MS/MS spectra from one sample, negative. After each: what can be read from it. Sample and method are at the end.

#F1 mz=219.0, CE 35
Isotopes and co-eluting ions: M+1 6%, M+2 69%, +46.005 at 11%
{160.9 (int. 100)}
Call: Best ion formula, uncertain: C8H5Cl2O3-. A better scan would help confirm this. Retention 5.1 min.

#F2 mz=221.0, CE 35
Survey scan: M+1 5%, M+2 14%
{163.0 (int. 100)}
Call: Composition C8H5Cl2O3-; not identified further. The selected precursor is its M+2 isotope peak. Retention 5.1 min.

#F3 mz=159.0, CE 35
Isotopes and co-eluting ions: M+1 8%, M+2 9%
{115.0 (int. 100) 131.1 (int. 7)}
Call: Likely inorganic or metal-containing ion. A better scan would help confirm this. Estimated probability 0.78. Retention 5.1 min.

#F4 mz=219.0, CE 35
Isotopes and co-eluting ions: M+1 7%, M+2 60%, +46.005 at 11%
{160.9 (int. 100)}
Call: Best ion formula, uncertain: C8H5Cl2O3-. A better scan would help confirm this. Retention 5.2 min.

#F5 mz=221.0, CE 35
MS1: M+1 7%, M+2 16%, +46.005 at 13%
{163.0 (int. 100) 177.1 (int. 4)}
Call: Best ion formula, uncertain: C8H5Cl2O3-. The selected precursor is its M+2 isotope peak. Retention 5.2 min.

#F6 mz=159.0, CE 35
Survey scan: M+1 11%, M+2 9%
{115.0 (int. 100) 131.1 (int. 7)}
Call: Likely inorganic or metal-containing ion. A better scan would help confirm this. Estimated probability 0.78. Retention 5.2 min.

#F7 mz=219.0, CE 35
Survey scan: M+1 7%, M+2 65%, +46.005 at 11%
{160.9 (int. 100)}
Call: Best ion formula, uncertain: C8H5Cl2O3-. Retention 5.2 min.

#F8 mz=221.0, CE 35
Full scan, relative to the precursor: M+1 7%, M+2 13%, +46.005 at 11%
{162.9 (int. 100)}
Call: Best ion formula, uncertain: C8H5Cl2O3-. The selected precursor is its M+2 isotope peak. Retention 5.2 min.

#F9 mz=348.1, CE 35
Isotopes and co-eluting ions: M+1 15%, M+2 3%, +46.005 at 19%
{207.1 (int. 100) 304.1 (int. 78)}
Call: Best ion formula, uncertain: C16H18N3O4S-. A better scan would help confirm this. Retention 5.2 min.

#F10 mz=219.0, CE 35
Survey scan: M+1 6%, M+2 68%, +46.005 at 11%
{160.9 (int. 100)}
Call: Composition C8H5Cl2O3-; not identified further. A better scan would help confirm this. Retention 5.2 min.

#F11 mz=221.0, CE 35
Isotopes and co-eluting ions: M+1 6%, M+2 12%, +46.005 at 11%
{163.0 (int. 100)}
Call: Best ion formula, uncertain: C8H5Cl2O3-. The selected precursor is its M+2 isotope peak. Retention 5.2 min.

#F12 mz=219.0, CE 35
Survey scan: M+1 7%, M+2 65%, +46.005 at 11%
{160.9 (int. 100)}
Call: Best ion formula, uncertain: C8H5Cl2O3-. A better scan would help confirm this. Retention 5.2 min.

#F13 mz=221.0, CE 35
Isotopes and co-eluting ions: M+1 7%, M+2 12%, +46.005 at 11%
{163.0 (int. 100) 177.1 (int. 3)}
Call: Composition C8H5Cl2O3-; not identified further. The selected precursor is its M+2 isotope peak. Retention 5.2 min.

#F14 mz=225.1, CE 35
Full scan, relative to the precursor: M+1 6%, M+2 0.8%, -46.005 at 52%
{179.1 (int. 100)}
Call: Best ion formula, uncertain: C7H13O8-. Estimated probability 0.51. Retention 5.3 min.

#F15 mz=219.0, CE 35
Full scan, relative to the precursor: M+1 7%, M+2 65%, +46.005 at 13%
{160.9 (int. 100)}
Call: Best ion formula, uncertain: C8H5Cl2O3-. Retention 5.3 min.

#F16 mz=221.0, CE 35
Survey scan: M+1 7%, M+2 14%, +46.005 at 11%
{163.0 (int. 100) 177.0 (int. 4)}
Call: Best ion formula, uncertain: C8H5Cl2O3-. The selected precursor is its M+2 isotope peak. Retention 5.3 min.

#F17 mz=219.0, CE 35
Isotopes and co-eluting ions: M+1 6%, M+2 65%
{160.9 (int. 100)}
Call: Best ion formula, uncertain: C8H5Cl2O3-. Retention 5.3 min.

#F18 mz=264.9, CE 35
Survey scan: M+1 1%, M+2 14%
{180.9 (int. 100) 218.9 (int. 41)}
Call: Likely inorganic or metal-containing ion. Estimated probability 0.65. Retention 5.4 min.

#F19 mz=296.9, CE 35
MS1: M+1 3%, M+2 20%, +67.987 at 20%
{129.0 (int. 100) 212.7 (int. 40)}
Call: Likely inorganic or metal-containing ion. A better scan would help confirm this. Estimated probability 0.78. Retention 5.4 min.

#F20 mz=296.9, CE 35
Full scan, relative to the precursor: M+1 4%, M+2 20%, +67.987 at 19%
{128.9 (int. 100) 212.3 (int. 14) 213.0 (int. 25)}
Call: Likely inorganic or metal-containing ion. Estimated probability 0.80. Retention 5.4 min.

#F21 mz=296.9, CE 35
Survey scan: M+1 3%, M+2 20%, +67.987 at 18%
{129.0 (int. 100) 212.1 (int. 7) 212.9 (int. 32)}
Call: Likely inorganic or metal-containing ion. A better scan would help confirm this. Estimated probability 0.78. Retention 5.5 min.

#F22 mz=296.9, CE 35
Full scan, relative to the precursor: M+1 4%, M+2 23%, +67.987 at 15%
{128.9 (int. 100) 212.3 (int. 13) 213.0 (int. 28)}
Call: Likely inorganic or metal-containing ion. Estimated probability 0.80. Retention 5.5 min.

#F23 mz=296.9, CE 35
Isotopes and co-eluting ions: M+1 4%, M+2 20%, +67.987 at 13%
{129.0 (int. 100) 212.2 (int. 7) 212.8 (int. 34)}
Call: Likely inorganic or metal-containing ion. A better scan would help confirm this. Estimated probability 0.78. Retention 5.5 min.

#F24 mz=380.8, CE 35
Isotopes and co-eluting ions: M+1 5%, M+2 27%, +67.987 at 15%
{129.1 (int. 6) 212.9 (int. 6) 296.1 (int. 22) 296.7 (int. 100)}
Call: Likely inorganic or metal-containing ion. Estimated probability 0.65. Retention 5.5 min.

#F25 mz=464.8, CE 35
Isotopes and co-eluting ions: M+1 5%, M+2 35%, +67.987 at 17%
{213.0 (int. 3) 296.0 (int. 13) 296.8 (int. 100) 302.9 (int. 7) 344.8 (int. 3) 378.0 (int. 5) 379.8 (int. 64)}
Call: Likely inorganic or metal-containing ion. Estimated probability 0.65. Retention 5.5 min.

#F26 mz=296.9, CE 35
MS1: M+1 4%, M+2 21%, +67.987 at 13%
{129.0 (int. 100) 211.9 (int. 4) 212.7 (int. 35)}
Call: Likely inorganic or metal-containing ion. A better scan would help confirm this. Estimated probability 0.78. Retention 5.6 min.

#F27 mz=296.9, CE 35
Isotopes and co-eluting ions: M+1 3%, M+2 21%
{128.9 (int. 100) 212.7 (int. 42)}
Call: Likely inorganic or metal-containing ion. A better scan would help confirm this. Estimated probability 0.78. Retention 5.6 min.

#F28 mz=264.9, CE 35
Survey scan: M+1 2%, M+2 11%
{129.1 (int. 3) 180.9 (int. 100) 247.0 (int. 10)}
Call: Likely inorganic or metal-containing ion. Estimated probability 0.65. Retention 5.6 min.

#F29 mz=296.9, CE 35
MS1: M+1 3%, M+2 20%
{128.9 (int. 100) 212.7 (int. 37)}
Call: Likely inorganic or metal-containing ion. A better scan would help confirm this. Estimated probability 0.78. Retention 5.6 min.

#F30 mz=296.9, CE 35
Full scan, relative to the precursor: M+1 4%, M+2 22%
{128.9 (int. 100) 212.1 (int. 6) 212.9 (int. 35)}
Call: Likely inorganic or metal-containing ion. A better scan would help confirm this. Estimated probability 0.78. Retention 5.6 min.

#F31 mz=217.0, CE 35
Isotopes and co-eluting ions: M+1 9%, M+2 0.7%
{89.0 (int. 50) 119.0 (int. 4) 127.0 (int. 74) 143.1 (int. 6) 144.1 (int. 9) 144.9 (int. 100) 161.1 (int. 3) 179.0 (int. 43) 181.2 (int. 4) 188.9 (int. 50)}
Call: Best ion formula, uncertain: C6H12ClO6-. The selected precursor is its M+2 isotope peak. Retention 5.9 min.

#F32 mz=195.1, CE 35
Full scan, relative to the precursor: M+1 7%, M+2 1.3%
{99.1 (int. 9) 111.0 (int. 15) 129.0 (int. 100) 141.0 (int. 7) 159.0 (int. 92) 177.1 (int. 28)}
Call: Best ion formula, uncertain: C6H11O7-. A better scan would help confirm this. Retention 6.0 min.

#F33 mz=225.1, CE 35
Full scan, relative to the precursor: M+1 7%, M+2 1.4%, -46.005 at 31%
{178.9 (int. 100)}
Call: Best ion formula, uncertain: C7H13O8-. This ion alone may not settle the call. Retention 6.0 min.

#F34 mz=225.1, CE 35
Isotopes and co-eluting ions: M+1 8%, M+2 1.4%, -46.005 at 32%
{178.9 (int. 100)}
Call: Best ion formula, uncertain: C7H13O8-. A better scan would help confirm this. Retention 6.1 min.

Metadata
Listed for the study as a whole: Jatropha curcas, blank sample
Acquired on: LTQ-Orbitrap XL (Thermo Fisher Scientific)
Run details: dev stage: stage 4; organism: Jatropha curcas; tissue: fruit; isolate: KDRI2022_SE15_JC0004
Title: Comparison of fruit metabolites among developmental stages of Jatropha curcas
